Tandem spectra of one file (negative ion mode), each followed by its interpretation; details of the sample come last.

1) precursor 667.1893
S, >20%:
127.0401 [C6H7O3-] 199.0251 [C8H7O6-] 155.0351 [C7H7O4-] 467.1565 [C22H27O11-] 111.0452 [C6H7O2-] 181.0509 [C9H9O4-] 166.0272 [C8H6O4-•] 195.0661 [C10H11O4-]
M, 5-20%:
180.0430 [C9H8O4-•] 145.0294 [C9H5O2-] 505.1712 [C25H29O11-] 137.0243 [C7H5O3-] 59.0139 [C2H3O2-] 81.0345 [C5H5O-]
W, <5%:
83.0502 [C5H7O-] 179.0715 [C10H11O3-] 210.0538 569.2202
What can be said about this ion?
Ion formula probably C30H35O17-. Estimated probability 0.77. Energy setting: 27.5.

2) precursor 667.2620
S, >20%:
163.0402 [C9H7O3-] 281.0667 [C13H13O7-] 119.0502 [C8H7O-]
M, 5-20%:
117.0194 [C4H5O4-] 113.0244 [C5H5O3-] 87.0086 [C3H3O3-]
What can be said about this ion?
Ion formula probably C32H43O15-. Estimated probability 0.64. Energy setting: 27.5.

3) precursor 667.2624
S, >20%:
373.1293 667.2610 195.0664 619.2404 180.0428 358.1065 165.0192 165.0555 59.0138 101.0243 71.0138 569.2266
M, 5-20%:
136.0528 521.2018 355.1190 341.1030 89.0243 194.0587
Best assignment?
Low-mass fragments fit 101.0243 C4H5O3-, 89.0243 C3H5O3-, 71.0138 C3H3O2-, 59.0138 C2H3O2-. Candidate ion formulas, none certain: C32H43O15- (score 0.40, explains 100%). Energy setting: 27.5.

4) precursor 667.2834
S, >20%:
667.2836 [C29H47O17- precursor] 225.1135 [C12H17O4-] 181.1237 [C11H17O2-] 59.0138 [C2H3O2-]
M, 5-20%:
267.1240 [C14H19O5-] 487.2198 [C23H35O11-] 195.1392 [C12H19O2-] 71.0138 [C3H3O2-] 89.0244 [C3H5O3-] 101.0242 [C4H5O3-] 239.1291 [C13H19O4-] 113.0244 [C5H5O3-] 207.1040
W, <5%:
163.1127 [C11H15O-] 223.1343 [C13H19O3-] 119.0348 [C4H7O4-]
Best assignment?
Ion formula probably C29H47O17-. Estimated probability 0.61. Energy setting: 27.5.

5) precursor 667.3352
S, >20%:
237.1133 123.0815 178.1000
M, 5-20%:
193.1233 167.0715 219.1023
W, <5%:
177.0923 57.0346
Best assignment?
Low-mass fragments fit 123.0815 C8H11O-. Candidate ion formulas, none certain: C34H51O13- (score 0.26, explains 100%). Energy setting: 27.5.

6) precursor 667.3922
S, >20%:
607.3705 [C30H55O12-] 283.2644 [C18H35O2-] 59.0138 [C2H3O2-] 297.2800 [C19H37O2-] 87.0088 [C3H3O3-] 341.1088 [C12H21O11-] 89.0245 [C3H5O3-] 71.0138 [C3H3O2-] 113.0242 [C5H5O3-] 101.0243 [C4H5O3-]
M, 5-20%:
323.0981 [C12H19O10-] 119.0350 [C4H7O4-]
W, <5%:
116.9286 61.9882 83.0141 [C4H3O2-] 624.9388 96.9597 197.1169
Annotation?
Likely formula C30H56O12 ([M+CH3COO]-, ion C32H59O14-). Estimated probability 0.87. Energy setting: 27.5.

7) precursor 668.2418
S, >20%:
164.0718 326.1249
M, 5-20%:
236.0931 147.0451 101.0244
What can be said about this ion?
Candidate ion formulas, none certain: C27H42NO18- (score 0.79, explains 100%); C28H46NO13S2- (score 0.08, explains 100%). Assuming C27H42NO18-: peaks explained: 326.1249 C15H20NO7-, 236.0931 C12H14NO4-, 164.0718 C9H10NO2-, 147.0451 C9H7O2-, 101.0244 C4H5O3-. Energy setting: 27.5.

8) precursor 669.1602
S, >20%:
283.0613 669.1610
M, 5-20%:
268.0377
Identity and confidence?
Candidate ion formulas, none certain: C29H34O16P- (score 0.51, explains 75%); C36H29O13- (score 0.40, explains 75%). The first would be C29H35O16P as [M-H]-. Energy setting: 27.5.

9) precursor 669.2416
S, >20%:
193.0506 [C10H9O4-] 571.2040 [C26H35O14-] 134.0374 [C8H6O2-•] 291.0879 [C15H15O6-] 149.0606 [C9H9O2-]
M, 5-20%:
175.0400 [C10H7O3-] 85.0294 [C4H5O2-] 219.0669 [C12H11O4-] 101.0241 [C4H5O3-] 59.0138 [C2H3O2-] 89.0244 [C3H5O3-]
W, <5%:
204.0431 71.0137 [C3H3O2-] 178.0264 188.0842 247.0979 [C14H15O4-] 160.0164 113.0243 [C5H5O3-]
Best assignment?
Ion formula probably C31H41O16-. Likely class: Prenol lipids. Estimated probability 0.60. Energy setting: 27.5.

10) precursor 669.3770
S, >20%:
243.1143 [C14H15N2O2-] 625.3871 [C37H49N6O3-] 269.0937 [C15H13N2O3-]
M, 5-20%:
61.9884 200.1082 [C13H14NO-] 251.0836 [C15H11N2O2-]
W, <5%:
241.0988 [C14H13N2O2-] 122.0608 [C7H8NO-] 227.0836 [C13H11N2O2-] 254.0700
What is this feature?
Ion formula probably C38H49N6O5-. Estimated probability 0.78. Energy setting: 27.5.

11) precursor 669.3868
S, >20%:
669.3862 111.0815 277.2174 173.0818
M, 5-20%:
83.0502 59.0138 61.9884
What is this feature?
Low-mass fragments fit 111.0815 C7H11O-, 83.0502 C5H7O-, 59.0138 C2H3O2-. Candidate ion formulas, none certain: C36H53N4O8- (score 0.15, explains 84%). Energy setting: 27.5.

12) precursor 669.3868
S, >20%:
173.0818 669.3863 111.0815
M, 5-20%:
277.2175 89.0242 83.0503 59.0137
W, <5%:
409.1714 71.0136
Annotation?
Candidate ion formulas, none certain: C35H57O12- (score 0.53, explains 98%). Assuming C35H57O12-: peaks explained: 409.1714 C17H29O11-, 277.2175 C18H29O2-, 173.0818 C8H13O4-, 111.0815 C7H11O-, 89.0242 C3H5O3-, 83.0503 C5H7O-, 71.0136 C3H3O2-, 59.0137 C2H3O2-. Energy setting: 27.5.

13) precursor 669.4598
S, >20%:
59.0139 [C2H3O2-] 669.4605 [C38H61N4O6- precursor] 625.3875 243.1142 [C14H15N2O2-]
M, 5-20%:
609.4393 [C36H57N4O4-] 269.0942 [C15H13N2O3-] 89.0244 [C3H5O3-]
W, <5%:
71.0138 [C3H3O2-] 101.0244 [C4H5O3-]
Best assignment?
Ion formula probably C38H61N4O6-. Estimated probability 0.58. Energy setting: 27.5.

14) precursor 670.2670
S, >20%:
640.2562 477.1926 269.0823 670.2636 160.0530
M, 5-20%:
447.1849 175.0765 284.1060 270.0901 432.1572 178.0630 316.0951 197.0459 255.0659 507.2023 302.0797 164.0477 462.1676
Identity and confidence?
Precursor loses CH2O to 640.2562. Candidate ion formulas, none certain: C38H40NO10- (score 0.26, explains 100%). Energy setting: 27.5.

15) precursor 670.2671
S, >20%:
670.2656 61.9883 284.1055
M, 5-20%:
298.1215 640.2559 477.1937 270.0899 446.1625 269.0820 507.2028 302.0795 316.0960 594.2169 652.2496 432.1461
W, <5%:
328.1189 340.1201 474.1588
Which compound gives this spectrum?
Precursor loses CH2O to 640.2559. Candidate ion formulas, none certain: C26H44N3O17- (score 0.58, explains 96%). Assuming C26H44N3O17-: peaks explained: 640.2559 C25H42N3O16-, 594.2169 C23H36N3O15-, 507.2028 C17H35N2O15-, 477.1937 C16H33N2O14-, 474.1588 C15H28N3O14-, 446.1625 C14H28N3O13-, 432.1461 C13H26N3O13-, 340.1201 C19H18NO5-, 328.1189 C18H18NO5-, 269.0820 C16H13O4-. Energy setting: 27.5.

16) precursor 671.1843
S, >20%:
127.0401 [C6H7O3-] 199.0249 [C8H7O6-] 155.0350 [C7H7O4-] 111.0451 [C6H7O2-] 291.0880 [C15H15O6-] 193.0505 [C10H9O4-] 671.1812 [C29H35O18- precursor]
M, 5-20%:
247.0977 [C14H15O4-] 411.1283 [C19H23O10-] 149.0612 [C9H9O2-] 351.1099 [C17H19O8-] 59.0138 [C2H3O2-] 81.0346 [C5H5O-] 134.0373
W, <5%:
93.0344 [C6H5O-] 137.0246 [C7H5O3-]
Identity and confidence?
Ion formula probably C29H35O18-. Estimated probability 0.79. Energy setting: 27.5.

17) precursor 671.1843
S, >20%:
127.0401 [C6H7O3-] 155.0350 [C7H7O4-] 199.0250 [C8H7O6-] 111.0452 [C6H7O2-] 291.0881 [C15H15O6-] 671.1830 [C29H35O18- precursor] 193.0507 [C10H9O4-]
M, 5-20%:
247.0976 [C14H15O4-] 351.1090 [C17H19O8-] 153.0194 [C7H5O4-] 109.0296 [C6H5O2-] 137.0247 [C7H5O3-] 411.1325 149.0603 [C9H9O2-] 59.0140 [C2H3O2-] 181.0506 [C9H9O4-] 81.0346 [C5H5O-]
W, <5%:
93.0344 [C6H5O-]
Best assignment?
Ion formula probably C29H35O18-. Estimated probability 0.79. Energy setting: 27.5.

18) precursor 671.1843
S, >20%:
127.0401 [C6H7O3-] 199.0249 [C8H7O6-] 155.0350 [C7H7O4-] 111.0451 [C6H7O2-] 291.0880 [C15H15O6-] 193.0505 [C10H9O4-] 671.1812 [C29H35O18- precursor]
M, 5-20%:
247.0977 [C14H15O4-] 411.1283 [C19H23O10-] 149.0612 [C9H9O2-] 351.1099 [C17H19O8-] 59.0138 [C2H3O2-] 81.0346 [C5H5O-] 134.0373
W, <5%:
93.0344 [C6H5O-] 137.0246 [C7H5O3-]
Identity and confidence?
Ion formula probably C29H35O18-. Estimated probability 0.79. Energy setting: 27.5.

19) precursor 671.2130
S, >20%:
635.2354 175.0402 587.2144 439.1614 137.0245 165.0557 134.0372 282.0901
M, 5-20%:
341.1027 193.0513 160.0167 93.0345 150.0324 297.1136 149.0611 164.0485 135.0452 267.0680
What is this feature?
Precursor loses HCl to 635.2354. Low-mass fragments fit 93.0345 C6H5O-. Energy setting: 27.5.

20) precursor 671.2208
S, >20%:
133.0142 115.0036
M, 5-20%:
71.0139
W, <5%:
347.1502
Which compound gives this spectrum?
Candidate ion formulas, none certain: C30H39O17- (score 0.70, explains 82%). The first would be C30H40O17 as [M-H]-. Assuming C30H39O17-: fragment formulas: 347.1502 C19H23O6-, 133.0142 C4H5O5-, 115.0036 C4H3O4-, 71.0139 C3H3O2-. Energy setting: 27.5.

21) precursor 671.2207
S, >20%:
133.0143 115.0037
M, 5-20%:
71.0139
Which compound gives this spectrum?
Candidate ion formulas, none certain: C30H39O17- (score 0.56, explains 95%). The first would be C30H40O17 as [M-H]-. Assuming C30H39O17-: fragment formulas: 133.0143 C4H5O5-, 115.0037 C4H3O4-, 71.0139 C3H3O2-. Energy setting: 27.5.

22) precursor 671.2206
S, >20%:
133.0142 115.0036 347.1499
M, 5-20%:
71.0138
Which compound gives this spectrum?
Candidate ion formulas, none certain: C30H39O17- (score 0.79, explains 88%). Assuming C30H39O17-: fragment formulas: 347.1499 C19H23O6-, 133.0142 C4H5O5-, 115.0036 C4H3O4-, 71.0138 C3H3O2-. Energy setting: 27.5.

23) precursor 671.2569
S, >20%:
193.0506 [C10H9O4-] 134.0374 [C8H6O2-•] 627.2665 [C30H43O14-]
M, 5-20%:
149.0608 [C9H9O2-] 329.2340 [C18H33O5-] 175.0399 [C10H7O3-]
W, <5%:
160.0166 171.1026 283.0627 117.0348 101.0243 211.1335
Identity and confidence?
Ion formula probably C31H43O16-. Estimated probability 0.81. Energy setting: 27.5.

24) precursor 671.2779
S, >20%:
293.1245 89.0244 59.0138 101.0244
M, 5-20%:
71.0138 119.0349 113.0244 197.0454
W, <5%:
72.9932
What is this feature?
Candidate ion formulas, none certain: C28H47O18- (score 0.60, explains 100%); C39H44O8P- (score 0.28, explains 100%). Assuming C28H47O18-: main product ions: 293.1245 C12H21O8-, 197.0454 C9H9O5-, 119.0349 C4H7O4-, 113.0244 C5H5O3-, 101.0244 C4H5O3-, 89.0244 C3H5O3-, 71.0138 C3H3O2-, 59.0138 C2H3O2-. Energy setting: 27.5.

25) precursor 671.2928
S, >20%:
223.0612 [C11H11O5-] 164.0479 [C9H8O3-•] 149.0244 [C8H5O3-]
M, 5-20%:
190.0274 [C10H6O4-•] 205.0508 [C11H9O4-] 179.0715 [C10H11O3-] 59.0138 [C2H3O2-] 147.0450 [C9H7O2-]
W, <5%:
101.0242 71.0138 291.1821 85.0297 113.0242
Which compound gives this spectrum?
Ion formula probably C32H47O15-. Estimated probability 0.81. Energy setting: 27.5.

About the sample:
Source given for the study: Coptis chinensis
MS platform: Q Exactive
Study: Reference metabolome of Coptis chinensis, several tissues, redundant spectra removed
